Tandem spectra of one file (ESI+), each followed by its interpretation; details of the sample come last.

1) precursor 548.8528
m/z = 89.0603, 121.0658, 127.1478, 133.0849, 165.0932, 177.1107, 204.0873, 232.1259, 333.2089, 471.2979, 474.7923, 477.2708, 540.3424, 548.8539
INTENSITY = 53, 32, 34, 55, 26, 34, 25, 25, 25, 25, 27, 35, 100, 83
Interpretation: Small ions: 127.1478 C9H19+, 89.0603 C4H9O2+. Retention 6.3 min.

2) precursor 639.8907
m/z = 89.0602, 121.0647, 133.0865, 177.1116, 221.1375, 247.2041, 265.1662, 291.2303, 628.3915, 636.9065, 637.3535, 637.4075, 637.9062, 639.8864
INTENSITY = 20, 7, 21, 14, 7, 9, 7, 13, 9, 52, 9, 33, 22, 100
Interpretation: Small ions: 121.0647 C8H9O+, 89.0602 C4H9O2+. Retention 6.3 min.

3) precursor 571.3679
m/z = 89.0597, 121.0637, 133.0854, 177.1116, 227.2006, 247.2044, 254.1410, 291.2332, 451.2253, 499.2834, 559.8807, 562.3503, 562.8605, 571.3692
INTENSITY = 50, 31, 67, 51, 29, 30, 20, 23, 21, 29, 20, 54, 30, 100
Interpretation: Best ion formula, uncertain: C27H55O12+. This scan alone may not settle the call. Retention 6.3 min.

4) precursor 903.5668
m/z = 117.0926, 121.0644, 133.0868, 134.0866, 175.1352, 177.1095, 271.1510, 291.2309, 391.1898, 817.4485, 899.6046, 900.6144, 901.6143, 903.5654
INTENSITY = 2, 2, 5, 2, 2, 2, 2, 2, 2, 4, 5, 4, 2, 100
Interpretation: Best ion formula, uncertain: C45H84NaO16+. This ion alone may not settle the call. Retention 6.4 min.

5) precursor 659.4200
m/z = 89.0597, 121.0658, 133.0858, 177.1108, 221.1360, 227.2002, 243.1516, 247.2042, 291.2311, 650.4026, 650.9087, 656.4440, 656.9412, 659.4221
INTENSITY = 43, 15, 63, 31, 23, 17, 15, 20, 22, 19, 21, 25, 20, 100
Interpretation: Small ions: 133.0858 C6H13O3+, 89.0597 C4H9O2+. Retention 6.3 min.

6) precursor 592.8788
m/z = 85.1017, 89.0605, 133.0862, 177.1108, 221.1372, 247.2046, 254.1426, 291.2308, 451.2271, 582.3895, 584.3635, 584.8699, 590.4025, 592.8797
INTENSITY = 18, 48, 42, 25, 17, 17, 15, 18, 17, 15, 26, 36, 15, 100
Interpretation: Small ions: 133.0862 C6H13O3+, 85.1017 C6H13+. Retention 6.3 min.

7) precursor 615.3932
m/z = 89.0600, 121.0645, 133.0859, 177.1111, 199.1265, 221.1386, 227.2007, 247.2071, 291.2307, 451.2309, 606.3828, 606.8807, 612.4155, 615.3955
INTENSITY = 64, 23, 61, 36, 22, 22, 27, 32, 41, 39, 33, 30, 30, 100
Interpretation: Best ion formula, uncertain: C29H59O13+. This scan alone may not settle the call. Retention 6.3 min.

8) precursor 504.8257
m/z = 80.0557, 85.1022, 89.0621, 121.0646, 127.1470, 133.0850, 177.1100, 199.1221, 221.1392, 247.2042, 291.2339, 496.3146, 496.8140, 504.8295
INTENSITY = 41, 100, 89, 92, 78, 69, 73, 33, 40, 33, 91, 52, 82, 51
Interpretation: Small ions: 127.1470 C9H19+, 121.0646 C8H9O+. Retention 6.3 min.

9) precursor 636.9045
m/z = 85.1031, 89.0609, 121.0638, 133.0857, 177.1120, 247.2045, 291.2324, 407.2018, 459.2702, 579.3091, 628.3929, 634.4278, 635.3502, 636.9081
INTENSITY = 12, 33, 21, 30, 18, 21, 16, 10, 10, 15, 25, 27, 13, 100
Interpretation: Small ions: 133.0857 C6H13O3+. Retention 6.3 min.

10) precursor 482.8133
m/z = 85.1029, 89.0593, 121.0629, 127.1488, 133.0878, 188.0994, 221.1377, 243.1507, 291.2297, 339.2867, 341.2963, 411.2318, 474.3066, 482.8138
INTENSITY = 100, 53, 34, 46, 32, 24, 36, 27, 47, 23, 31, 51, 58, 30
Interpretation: Small ions: 89.0593 C4H9O2+. Retention 6.3 min.

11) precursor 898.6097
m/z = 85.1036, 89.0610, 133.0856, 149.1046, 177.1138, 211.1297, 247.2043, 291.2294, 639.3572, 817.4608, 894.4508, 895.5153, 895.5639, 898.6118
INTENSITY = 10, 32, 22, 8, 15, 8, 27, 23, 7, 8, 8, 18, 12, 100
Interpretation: Main product ions: 639.3572 C30H55O14+, 291.2294 C19H31O2+, 247.2043 C17H27O+, 133.0856 C6H13O3+. Best ion formula, uncertain: C45H88NO16+. Likely class: Phenol ethers. Estimated probability 0.75. Retention 6.4 min.

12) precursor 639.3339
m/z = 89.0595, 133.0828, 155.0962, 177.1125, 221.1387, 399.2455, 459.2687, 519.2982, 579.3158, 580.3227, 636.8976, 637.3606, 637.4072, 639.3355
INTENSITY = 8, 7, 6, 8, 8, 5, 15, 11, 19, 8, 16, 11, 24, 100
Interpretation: Losses from the precursor: C6H12O6 to 459.2687. Best ion formula, uncertain: C31H52NaO12+. This scan alone may not settle the call. Retention 6.3 min.

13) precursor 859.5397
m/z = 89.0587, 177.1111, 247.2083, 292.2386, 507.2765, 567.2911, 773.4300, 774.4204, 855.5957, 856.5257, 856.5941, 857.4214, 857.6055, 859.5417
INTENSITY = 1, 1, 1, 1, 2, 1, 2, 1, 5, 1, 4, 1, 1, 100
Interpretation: Best ion formula, uncertain: C43H80NaO15+. This scan alone may not settle the call. Retention 6.3 min.

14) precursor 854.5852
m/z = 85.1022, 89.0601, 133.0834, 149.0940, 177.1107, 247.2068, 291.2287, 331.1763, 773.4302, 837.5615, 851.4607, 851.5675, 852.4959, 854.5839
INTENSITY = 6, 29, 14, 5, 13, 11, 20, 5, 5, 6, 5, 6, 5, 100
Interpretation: Best ion formula, uncertain: C43H84NO15+. This scan alone may not settle the call. Retention 6.4 min.

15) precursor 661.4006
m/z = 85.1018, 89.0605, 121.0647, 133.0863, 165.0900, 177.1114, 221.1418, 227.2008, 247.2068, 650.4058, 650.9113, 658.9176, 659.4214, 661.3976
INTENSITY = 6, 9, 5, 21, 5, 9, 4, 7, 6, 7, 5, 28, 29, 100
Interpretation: Assigned ions: 227.2008 C14H27O2+, 177.1114 C8H17O4+, 165.0900 C10H13O2+, 133.0863 C6H13O3+, 121.0647 C8H9O+, 85.1018 C6H13+. Best ion formula, uncertain: C30H61O15+. Retention 6.3 min.

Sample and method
Organism or sample type: Homo sapiens
Mass spectrometer: maXis
Study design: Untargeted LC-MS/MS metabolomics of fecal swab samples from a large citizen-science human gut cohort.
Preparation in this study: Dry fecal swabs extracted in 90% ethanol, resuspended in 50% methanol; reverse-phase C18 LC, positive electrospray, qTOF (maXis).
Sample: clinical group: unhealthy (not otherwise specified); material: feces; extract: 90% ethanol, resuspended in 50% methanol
Study: AmericanGut3K dataset
